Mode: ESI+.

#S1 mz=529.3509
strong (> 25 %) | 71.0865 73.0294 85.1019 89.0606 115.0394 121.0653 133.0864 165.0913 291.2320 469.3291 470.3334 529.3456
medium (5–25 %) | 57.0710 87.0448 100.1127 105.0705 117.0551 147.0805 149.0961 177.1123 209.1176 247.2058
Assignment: Formula candidates: C30H50NaO6+, score 0.10. Low-mass fragments fit 117.0551 C5H9O3+, 115.0394 C5H7O3+, 105.0705 C8H9+, 100.1127 C6H14N+, 89.0606 C4H9O2+, 87.0448 C4H7O2+, 85.1019 C6H13+, 73.0294 C3H5O2+, 71.0865 C5H11+, 57.0710 C4H9+. Observed at 16.9 min.

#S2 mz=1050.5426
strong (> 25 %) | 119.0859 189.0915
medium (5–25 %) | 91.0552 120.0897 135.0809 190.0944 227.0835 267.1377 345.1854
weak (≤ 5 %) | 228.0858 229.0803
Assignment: Low-mass fragments fit 119.0859 C9H11+, 91.0552 C7H7+. Observed at 16.9 min.

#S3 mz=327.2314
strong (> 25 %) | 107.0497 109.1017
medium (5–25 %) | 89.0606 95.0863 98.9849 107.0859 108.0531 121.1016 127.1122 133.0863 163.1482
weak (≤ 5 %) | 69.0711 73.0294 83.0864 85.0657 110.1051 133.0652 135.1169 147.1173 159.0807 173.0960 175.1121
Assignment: Likely formula C22H30O2 ([M+H]+, ion C22H31O2+). Observed at 16.9 min.
Peak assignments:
73.0294: C3H5O2+
95.0863: C7H11+
107.0497: C7H7O+
107.0859: C8H11+
109.1017: C8H13+
121.1016: C9H13+
127.1122: C8H15O+
163.1482: C12H19+

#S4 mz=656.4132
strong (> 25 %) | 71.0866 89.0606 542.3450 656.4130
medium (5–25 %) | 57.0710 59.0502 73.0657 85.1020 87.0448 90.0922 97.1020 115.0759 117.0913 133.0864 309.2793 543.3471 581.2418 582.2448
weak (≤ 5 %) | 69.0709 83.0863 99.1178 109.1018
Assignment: Formula candidates: C31H63NO11P+, score 0.17. Low-mass fragments fit 109.1018 C8H13+, 99.1178 C7H15+, 97.1020 C7H13+, 90.0922 C4H12NO+, 89.0606 C4H9O2+, 87.0448 C4H7O2+, 85.1020 C6H13+, 83.0863 C6H11+, 73.0657 C4H9O+, 71.0866 C5H11+, 69.0709 C5H9+, 59.0502 C3H7O+, 57.0710 C4H9+. Observed at 16.9 min.

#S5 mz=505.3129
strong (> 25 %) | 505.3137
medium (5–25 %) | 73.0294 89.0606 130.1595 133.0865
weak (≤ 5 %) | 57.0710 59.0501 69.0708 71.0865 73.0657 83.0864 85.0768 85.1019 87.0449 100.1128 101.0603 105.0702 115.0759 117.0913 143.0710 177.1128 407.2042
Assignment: Tentative composition C27H46NaO7+. This ion alone may not settle the call. Observed at 17.0 min.
Peak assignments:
57.0710: C4H9+
59.0501: C3H7O+
69.0708: C5H9+
71.0865: C5H11+
73.0294: C3H5O2+
73.0657: C4H9O+
83.0864: C6H11+
85.1019: C6H13+
87.0449: C4H7O2+
101.0603: C5H9O2+
105.0702: C8H9+
115.0759: C6H11O2+
117.0913: C6H13O2+
407.2042: C20H32NaO7+
505.3137: precursor

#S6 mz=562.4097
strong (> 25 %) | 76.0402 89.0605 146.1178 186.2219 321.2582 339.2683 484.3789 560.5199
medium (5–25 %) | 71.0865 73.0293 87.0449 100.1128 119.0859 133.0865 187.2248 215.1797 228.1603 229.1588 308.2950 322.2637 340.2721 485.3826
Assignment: Tentative composition C33H56NO6+. Observed at 17.0 min.
Peak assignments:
71.0865: C5H11+
73.0293: C3H5O2+
76.0402: C2H6NO2+
87.0449: C4H7O2+
100.1128: C6H14N+
119.0859: C9H11+
146.1178: C7H16NO2+
186.2219: C12H28N+
215.1797: C16H23+
228.1603: C12H22NO3+
229.1588: C16H21O+
308.2950: C20H38NO+
339.2683: C24H35O+
484.3789: C31H50NO3+

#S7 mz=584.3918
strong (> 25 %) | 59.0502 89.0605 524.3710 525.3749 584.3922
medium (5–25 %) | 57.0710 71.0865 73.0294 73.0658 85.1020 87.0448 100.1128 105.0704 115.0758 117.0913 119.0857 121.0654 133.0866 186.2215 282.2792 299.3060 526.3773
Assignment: Tentative composition C33H55NNaO6+. This ion alone may not settle the call. Observed at 17.0 min.
Peak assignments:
57.0710: C4H9+
59.0502: C3H7O+
71.0865: C5H11+
73.0294: C3H5O2+
73.0658: C4H9O+
85.1020: C6H13+
87.0448: C4H7O2+
100.1128: C6H14N+
105.0704: C8H9+
115.0758: C6H11O2+
117.0913: C6H13O2+
119.0857: C9H11+
121.0654: C8H9O+
186.2215: C12H28N+
282.2792: C18H36NO+
524.3710: C31H51NNaO4+
584.3922: precursor

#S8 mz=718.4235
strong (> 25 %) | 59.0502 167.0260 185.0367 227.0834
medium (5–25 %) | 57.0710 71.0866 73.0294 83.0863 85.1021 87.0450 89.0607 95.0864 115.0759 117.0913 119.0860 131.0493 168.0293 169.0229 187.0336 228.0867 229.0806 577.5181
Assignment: Low-mass fragments fit 119.0860 C9H11+, 95.0864 C7H11+, 89.0607 C4H9O2+, 87.0450 C4H7O2+, 85.1021 C6H13+, 83.0863 C6H11+, 73.0294 C3H5O2+, 71.0866 C5H11+, 59.0502 C3H7O+, 57.0710 C4H9+. Observed at 17.0 min.

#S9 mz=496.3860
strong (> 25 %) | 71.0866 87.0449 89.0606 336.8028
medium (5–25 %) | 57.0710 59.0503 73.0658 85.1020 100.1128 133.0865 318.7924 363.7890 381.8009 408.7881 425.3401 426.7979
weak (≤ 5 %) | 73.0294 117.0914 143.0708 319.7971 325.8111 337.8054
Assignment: Formula candidates: C25H54NO8+, score 0.10. Low-mass fragments fit 100.1128 C6H14N+, 89.0606 C4H9O2+, 87.0449 C4H7O2+, 85.1020 C6H13+, 73.0658 C4H9O+, 71.0866 C5H11+, 59.0503 C3H7O+, 57.0710 C4H9+. Observed at 17.0 min.

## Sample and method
Source: Fusarium fujikuroi
Acquired on: Q Exactive
Material: culture extract
Treatment: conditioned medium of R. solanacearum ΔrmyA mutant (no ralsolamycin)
Medium: high-nitrogen ICI medium (60 mM NH4NO3)
Title: Fusarium
Accession: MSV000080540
